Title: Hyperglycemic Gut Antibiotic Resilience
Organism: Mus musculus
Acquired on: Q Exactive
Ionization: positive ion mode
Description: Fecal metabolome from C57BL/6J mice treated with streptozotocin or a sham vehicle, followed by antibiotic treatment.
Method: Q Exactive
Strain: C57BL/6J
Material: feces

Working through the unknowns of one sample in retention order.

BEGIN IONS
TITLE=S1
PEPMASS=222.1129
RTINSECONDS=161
58.065 59 C3H8N+
91.054 57 C7H7+
119.049 47 C8H7O+
119.073 50
134.060 999 C8H8NO+ loss of C4H8O2
158.096 71 C11H12N+ loss of CH2O2 + H2O
176.107 235 C11H14NO+ loss of CH2O2
204.077 218
222.112 96 C12H16NO3+ precursor
END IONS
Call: Likely formula C12H15NO3 ([M+H]+, ion C12H16NO3+). Estimated probability 0.86.

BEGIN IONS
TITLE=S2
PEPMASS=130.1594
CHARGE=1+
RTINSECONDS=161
57.070 86 C4H9+ loss of C4H11N
70.065 69
71.929 42
74.096 76 C4H12N+ loss of C4H8
84.044 280
84.081 254
86.097 49 C5H12N+ loss of C3H8
88.112 490 C5H14N+ loss of C3H6
107.951 47
130.159 999 C8H20N+ precursor
END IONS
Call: Best ion formula, uncertain: C8H20N+. Estimated probability 0.86.

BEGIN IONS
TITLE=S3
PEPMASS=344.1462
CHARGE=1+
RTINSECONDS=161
69.070 155 C5H9+
70.029 260 C3H4NO+
70.065 285 C4H8N+
84.081 289 C5H10N+
86.096 364 C5H12N+
115.050 327 C4H7N2O2+
116.071 147 C5H10NO2+
155.118 544 C8H15N2O+
183.113 999 C9H15N2O2+
211.108 190 C10H15N2O3+
END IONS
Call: Likely formula C14H21N3O7 ([M+H]+, ion C14H22N3O7+). This scan alone may not settle the call. Estimated probability 0.77.

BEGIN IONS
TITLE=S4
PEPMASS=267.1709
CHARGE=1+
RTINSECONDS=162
72.081 791 C4H10N+
137.060 999 C8H9O2+
179.070 160 C10H11O3+ loss of C4H12N2
250.144 512 C14H20NO3+ loss of NH3
267.170 654 C14H23N2O3+ precursor
END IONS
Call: Likely COc1cc(CCC(=O)NCCCCN)ccc1O (C14H22N2O3, [M+H]+). Estimated probability 0.77.
Ranked candidates for C14H22N2O3 [M+H]+: COc1cc(CCC(=O)NCCCCN)ccc1O: 0.77 | other: 0.23

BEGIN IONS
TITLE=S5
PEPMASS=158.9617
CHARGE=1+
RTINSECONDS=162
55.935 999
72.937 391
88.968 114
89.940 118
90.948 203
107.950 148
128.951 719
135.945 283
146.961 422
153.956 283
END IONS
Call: Reads as inorganic or metal-containing ion. Estimated probability 0.80.

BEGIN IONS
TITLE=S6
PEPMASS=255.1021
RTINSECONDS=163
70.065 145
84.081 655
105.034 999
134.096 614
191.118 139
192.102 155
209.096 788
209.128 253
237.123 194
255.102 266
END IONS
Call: Mass differences fit CH2O2 to 209.096. By mass alone: 84.081 C5H10N+, 70.065 C4H8N+. No formula scored well. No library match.

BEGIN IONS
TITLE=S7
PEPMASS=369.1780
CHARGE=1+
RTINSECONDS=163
56.050 72 C3H6N+
70.065 999 C4H8N+
84.081 159 C5H10N+
99.055 180 C4H7N2O+
110.071 133 C5H8N3+
127.050 322 C5H7N2O2+
155.044 66 C6H7N2O3+
224.103 474 C10H14N3O3+
252.098 338 C11H14N3O4+
323.171 135 C15H23N4O4+ loss of CH2O2
END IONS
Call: Likely formula C16H24N4O6 ([M+H]+, ion C16H25N4O6+). Estimated probability 0.89.

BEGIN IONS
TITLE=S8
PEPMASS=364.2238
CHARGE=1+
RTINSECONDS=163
69.070 92 C5H9+
70.065 107 C4H8N+
84.081 190 C5H10N+
93.070 228 C7H9+
110.071 142 C5H8N3+
121.101 401 C9H13+
167.107 633 C10H15O2+
248.114 150
318.217 139 C18H28N3O2+ loss of CH2O2
364.224 999 C19H30N3O4+ precursor
END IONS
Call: Best ion formula, uncertain: C19H30N3O4+. Estimated probability 0.72.

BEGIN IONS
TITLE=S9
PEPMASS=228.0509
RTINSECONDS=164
70.065 302
84.044 626 C4H6NO+
87.026 235
133.032 792
138.055 283 C7H8NO2+ loss of C2H2O4
139.039 999 C7H7O3+ loss of C2H3NO3
154.050 371 C7H8NO3+ loss of C2H2O3
182.045 337 C8H8NO4+ loss of CH2O2
211.108 328
228.050 884 C9H10NO6+ precursor
END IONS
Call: Best ion formula, uncertain: C9H10NO6+. Estimated probability 0.76.

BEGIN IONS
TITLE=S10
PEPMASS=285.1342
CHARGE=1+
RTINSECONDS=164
70.065 112 C4H8N+
82.053 118
83.060 111 C4H7N2+
84.081 223 C5H10N+
110.071 945 C5H8N3+
120.081 301 C8H10N+
134.097 157 C9H12N+
166.061 113 C7H8N3O2+
212.119 215 C13H14N3+ loss of C2H3NO2
285.134 999 C15H17N4O2+ precursor
END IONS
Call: Tentatively CYCLO(-HIS-PHE), O=C1NC(Cc2cnc[nH]2)C(=O)NC1Cc1ccccc1 or a related isomer (C15H16N4O2, [M+H]+). Estimated probability 0.64.
Ranked candidates: CYCLO(-HIS-PHE), O=C1NC(Cc2cnc[nH]2)C(=O)NC1Cc1ccccc1 as [M+H]+: 0.64 | Phe-his, NC(Cc1ccccc1)C(=O)NC(Cc1cnc[nH]1)C(=O)O as [M+H-H2O]+: 0.05 | other: 0.31

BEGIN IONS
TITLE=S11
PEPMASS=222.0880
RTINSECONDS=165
58.065 85 C3H8N+
91.054 81 C7H7+
106.065 46 C7H8N+
119.049 62 C8H7O+
119.073 45
134.060 999 C8H8NO+ loss of C2H4N2O2
158.097 56
176.106 183
204.077 226 C10H10N3O2+ loss of H2O
222.087 549 C10H12N3O3+ precursor
END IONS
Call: Likely formula C10H11N3O3 ([M+H]+, ion C10H12N3O3+). Estimated probability 0.86.

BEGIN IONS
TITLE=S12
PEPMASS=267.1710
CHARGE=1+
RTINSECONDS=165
72.081 779 C4H10N+
74.060 43 C3H8NO+
137.060 999 C8H9O2+
179.070 144 C10H11O3+ loss of C4H12N2
250.144 551 C14H20NO3+ loss of NH3
267.170 682 C14H23N2O3+ precursor
END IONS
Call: Likely COc1cc(CCC(=O)NCCCCN)ccc1O (C14H22N2O3, [M+H]+). Likely class: Phenols. Estimated probability 0.77.
Ranked candidates for C14H22N2O3 [M+H]+: COc1cc(CCC(=O)NCCCCN)ccc1O: 0.77 | other: 0.23

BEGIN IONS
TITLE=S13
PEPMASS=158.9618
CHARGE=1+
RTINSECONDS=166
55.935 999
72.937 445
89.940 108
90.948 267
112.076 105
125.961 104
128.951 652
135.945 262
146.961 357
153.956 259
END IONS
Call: Reads as inorganic or metal-containing ion. Estimated probability 0.80.

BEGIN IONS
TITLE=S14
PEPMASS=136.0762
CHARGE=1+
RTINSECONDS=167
91.054 999 C7H7+ loss of CH3NO
136.076 213 C8H10NO+ precursor
END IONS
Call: The ion is C8H10NO+. This scan alone may not settle the call. Estimated probability 0.98.

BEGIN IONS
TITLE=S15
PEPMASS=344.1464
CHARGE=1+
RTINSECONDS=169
69.070 154 C5H9+
70.029 506 C3H4NO+
70.065 459 C4H8N+
84.081 315 C5H10N+
86.096 759 C5H12N+
115.050 430 C4H7N2O2+
155.118 599 C8H15N2O+
183.113 999 C9H15N2O2+
211.108 163 C10H15N2O3+
298.140 267 C13H20N3O5+ loss of CH2O2
END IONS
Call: Likely formula C14H21N3O7 ([M+H]+, ion C14H22N3O7+). This scan alone may not settle the call. Estimated probability 0.82.

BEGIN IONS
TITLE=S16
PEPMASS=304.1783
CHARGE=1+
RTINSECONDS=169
72.081 163 C4H10N+
84.081 183 C5H10N+
86.096 507 C5H12N+
91.054 166 C7H7+
98.060 321 C5H8NO+
120.081 208 C8H10N+
132.102 183 C6H14NO2+
217.133 333 C13H17N2O+ loss of C2H5N3O
245.128 692 C14H17N2O2+ loss of CH5N3
304.177 999 C15H22N5O2+ precursor
END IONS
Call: Likely formula C15H21N5O2 ([M+H]+, ion C15H22N5O2+). Estimated probability 0.75.
Ranked candidates for C15H21N5O2 [M+H]+: N=C(N)NCCCC1NC(=O)C(Cc2ccccc2)NC1=O: 0.48 | other: 0.52

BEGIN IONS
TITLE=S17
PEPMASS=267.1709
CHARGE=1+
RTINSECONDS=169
72.081 765 C4H10N+
137.060 999 C8H9O2+
179.070 145 C10H11O3+ loss of C4H12N2
250.144 549 C14H20NO3+ loss of NH3
267.170 650 C14H23N2O3+ precursor
END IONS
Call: Likely COc1cc(CCC(=O)NCCCCN)ccc1O (C14H22N2O3, [M+H]+). Likely class: Phenols. Estimated probability 0.77.
Ranked candidates for C14H22N2O3 [M+H]+: COc1cc(CCC(=O)NCCCCN)ccc1O: 0.77 | other: 0.23

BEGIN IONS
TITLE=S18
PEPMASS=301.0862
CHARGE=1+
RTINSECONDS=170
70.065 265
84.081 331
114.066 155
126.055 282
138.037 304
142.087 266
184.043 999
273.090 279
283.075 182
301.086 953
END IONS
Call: Mass differences fit H2O to 283.075, CO to 273.090. Tentative formulas, best first: C12H17N2O5S+, score 0.59. If right, neutral C12H16N2O5S, [M+H]+. Assuming C12H17N2O5S+: fragment formulas: 283.075 C12H15N2O4S+, 273.090 C11H17N2O4S+, 184.043 C8H10NO2S+, 142.087 C7H12NO2+, 138.037 C7H8NS+, 126.055 C6H8NO2+, 84.081 C5H10N+, 70.065 C4H8N+. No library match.

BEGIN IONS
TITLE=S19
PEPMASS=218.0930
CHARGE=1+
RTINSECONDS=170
107.049 133 C7H7O+
120.081 31 C8H10N+ loss of C3H2N2O2
131.049 38 C9H7O+ loss of C2H5N3O
133.052 71
146.060 64 C9H8NO+ loss of C2H4N2O
148.076 273 C9H10NO+ loss of C2H2N2O
172.134 61
190.098 38 C10H12N3O+ loss of CO
203.069 70
218.093 999 C11H12N3O2+ precursor
END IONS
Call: Tentatively CN1C(=N)NC(=O)C1=Cc1ccc(O)cc1 (C11H11N3O2, [M+H]+). Likely class: Carboxylic acids and derivatives. Estimated probability 0.64.
Ranked candidates for C11H11N3O2 [M+H]+: CN1C(=N)NC(=O)C1=Cc1ccc(O)cc1: 0.64 | other: 0.36

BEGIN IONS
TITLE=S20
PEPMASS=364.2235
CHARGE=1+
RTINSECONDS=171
69.070 107 C5H9+
70.065 88 C4H8N+
84.081 185 C5H10N+
93.070 223 C7H9+
110.071 131 C5H8N3+
121.101 405 C9H13+
149.096 86 C10H13O+
167.107 570 C10H15O2+
318.217 119 C18H28N3O2+ loss of CH2O2
364.224 999 C19H30N3O4+ precursor
END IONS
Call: Best ion formula, uncertain: C19H30N3O4+. Estimated probability 0.72.

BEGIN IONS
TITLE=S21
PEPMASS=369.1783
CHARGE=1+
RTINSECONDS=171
56.050 55 C3H6N+
70.065 999 C4H8N+
72.081 113 C4H10N+
84.081 349 C5H10N+
99.055 159 C4H7N2O+
116.071 57 C5H10NO2+
127.050 277 C5H7N2O2+
224.103 424 C10H14N3O3+
252.098 287 C11H14N3O4+
323.172 104 C15H23N4O4+ loss of CH2O2
END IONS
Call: Likely formula C16H24N4O6 ([M+H]+, ion C16H25N4O6+). Estimated probability 0.89.

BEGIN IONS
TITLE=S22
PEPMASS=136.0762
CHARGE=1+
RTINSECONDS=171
91.054 999 C7H7+ loss of CH3NO
136.076 236 C8H10NO+ precursor
END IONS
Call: The ion is C8H10NO+. This scan alone may not settle the call. Estimated probability 0.97.

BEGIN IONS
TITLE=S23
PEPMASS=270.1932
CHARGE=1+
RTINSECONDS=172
70.065 81 C4H8N+
86.096 81 C5H12N+
98.060 294 C5H8NO+
138.128 60 C9H16N+
140.071 136 C7H10NO2+
183.149 405 C10H19N2O+ loss of C2H5N3O
211.144 711 C11H19N2O2+ loss of CH5N3
224.128 82
253.165 81 C12H21N4O2+ loss of NH3
270.192 999 C12H24N5O2+ precursor
END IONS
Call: Tentatively cyclo(L-Leu-Arg), CC(C)CC1NC(=O)C(CCCNC(=N)N)NC1=O or a related isomer (C12H23N5O2, [M+H]+). Estimated probability 0.52.
Ranked candidates for C12H23N5O2 [M+H]+: cyclo(L-Leu-Arg), CC(C)CC1NC(=O)C(CCCNC(=N)N)NC1=O: 0.41 | CCC(C)C1NC(=O)C(CCCNC(=N)N)NC1=O (in silico): 0.05 | other: 0.54

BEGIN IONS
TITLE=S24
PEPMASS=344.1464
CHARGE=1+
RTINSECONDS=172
70.029 760 C3H4NO+
70.065 514 C4H8N+
84.081 388 C5H10N+
86.096 999 C5H12N+
115.050 216 C4H7N2O2+
155.118 503 C8H15N2O+
183.113 676 C9H15N2O2+
185.056 211 C7H9N2O4+
194.116 169 C11H16NO2+
298.141 419 C13H20N3O5+ loss of CH2O2
END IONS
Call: Likely formula C14H21N3O7 ([M+H]+, ion C14H22N3O7+). This scan alone may not settle the call. Estimated probability 0.81.

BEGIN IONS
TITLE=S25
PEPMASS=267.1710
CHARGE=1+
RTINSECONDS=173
72.081 774 C4H10N+
137.060 999 C8H9O2+
179.070 155 C10H11O3+ loss of C4H12N2
250.144 531 C14H20NO3+ loss of NH3
267.170 670 C14H23N2O3+ precursor
END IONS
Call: Likely COc1cc(CCC(=O)NCCCCN)ccc1O (C14H22N2O3, [M+H]+). Estimated probability 0.77.
Ranked candidates for C14H22N2O3 [M+H]+: COc1cc(CCC(=O)NCCCCN)ccc1O: 0.77 | other: 0.23

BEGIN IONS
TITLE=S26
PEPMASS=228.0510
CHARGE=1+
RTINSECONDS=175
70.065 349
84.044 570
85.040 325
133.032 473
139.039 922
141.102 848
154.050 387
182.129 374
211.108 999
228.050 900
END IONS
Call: Best ion formula, uncertain: C9H10NO6+. This scan alone may not settle the call.

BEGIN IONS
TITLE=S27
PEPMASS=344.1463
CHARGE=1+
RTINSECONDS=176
70.029 819 C3H4NO+
70.065 489 C4H8N+
84.081 229 C5H10N+
86.096 999 C5H12N+
132.102 231 C6H14NO2+
139.050 159 C6H7N2O2+
155.118 165 C8H15N2O+
183.113 244 C9H15N2O2+
185.056 174 C7H9N2O4+
298.140 460 C13H20N3O5+ loss of CH2O2
END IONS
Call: Likely formula C14H21N3O7 ([M+H]+, ion C14H22N3O7+). This scan alone may not settle the call. Estimated probability 0.79.

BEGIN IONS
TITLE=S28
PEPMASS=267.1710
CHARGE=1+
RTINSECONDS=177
72.081 774 C4H10N+
137.060 999 C8H9O2+
179.070 160 C10H11O3+ loss of C4H12N2
250.144 571 C14H20NO3+ loss of NH3
267.170 685 C14H23N2O3+ precursor
END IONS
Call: Likely COc1cc(CCC(=O)NCCCCN)ccc1O (C14H22N2O3, [M+H]+). Likely class: Phenols. Estimated probability 0.77.
Ranked candidates for C14H22N2O3 [M+H]+: COc1cc(CCC(=O)NCCCCN)ccc1O: 0.77 | other: 0.23

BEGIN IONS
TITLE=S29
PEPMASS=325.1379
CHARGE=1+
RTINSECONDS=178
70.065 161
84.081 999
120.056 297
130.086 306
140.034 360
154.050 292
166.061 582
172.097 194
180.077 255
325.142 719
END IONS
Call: By mass alone: 84.081 C5H10N+, 70.065 C4H8N+. Tentative formulas, best first: C15H21N2O6+, score 0.10. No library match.

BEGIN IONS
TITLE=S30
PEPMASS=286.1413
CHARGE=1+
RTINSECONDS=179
56.050 250 C3H6N+
70.065 441 C4H8N+
84.081 219 C5H10N+
86.096 689 C5H12N+
99.055 627 C4H7N2O+
127.050 810 C5H7N2O2+
155.045 156 C6H7N2O3+
169.043 302
172.072 172 C6H10N3O3+
240.134 999 C11H18N3O3+ loss of CH2O2
END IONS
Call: Best ion formula, uncertain: C12H20N3O5+. Estimated probability 0.78.
